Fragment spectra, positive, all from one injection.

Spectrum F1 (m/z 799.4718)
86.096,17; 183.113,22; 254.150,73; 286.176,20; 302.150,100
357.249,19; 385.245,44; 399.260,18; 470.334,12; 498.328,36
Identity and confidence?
Fragments with one fitting formula: 86.096 C5H12N+. Possible markers: 86.096 (leucine or isoleucine immonium). No formula scored well. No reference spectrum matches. Eluted at 371 s.

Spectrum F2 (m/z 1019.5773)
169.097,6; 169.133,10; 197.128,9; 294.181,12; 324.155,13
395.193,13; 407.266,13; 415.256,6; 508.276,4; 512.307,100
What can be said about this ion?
Best ion formula, uncertain: C48H79N10O14+. This ion alone may not settle the call. Eluted at 372 s.
Peaks:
- 169.097 C8H13N2O2+
- 169.133 C9H17N2O+
- 197.128 C10H17N2O2+
- 294.181 C15H24N3O3+
- 324.155 C15H22N3O5+

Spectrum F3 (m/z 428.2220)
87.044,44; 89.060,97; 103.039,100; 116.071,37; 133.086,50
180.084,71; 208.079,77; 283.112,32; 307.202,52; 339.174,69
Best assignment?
Tentative formulas, best first: C20H34N3O5S+ 0.56. If right, neutral C20H33N3O5S, [M+H]+. Assuming C20H34N3O5S+: fragment formulas: 339.174 C17H27N2O3S+, 307.202 C17H27N2O3+, 283.112 C13H19N2O3S+, 208.079 C11H14NOS+, 180.084 C10H14NS+, 116.071 C5H10NO2+, 103.039 C4H7O3+, 87.044 C4H7O2+. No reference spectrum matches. Eluted at 372 s.

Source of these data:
Organism: Burkholderia
MS platform: Orbitrap ID-X
Preparation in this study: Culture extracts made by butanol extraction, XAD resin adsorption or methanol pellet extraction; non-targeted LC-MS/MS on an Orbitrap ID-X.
Method: Orbitrap ID-X LC-MS/MS
Medium: 2S4G
Extract: XAD resin
Data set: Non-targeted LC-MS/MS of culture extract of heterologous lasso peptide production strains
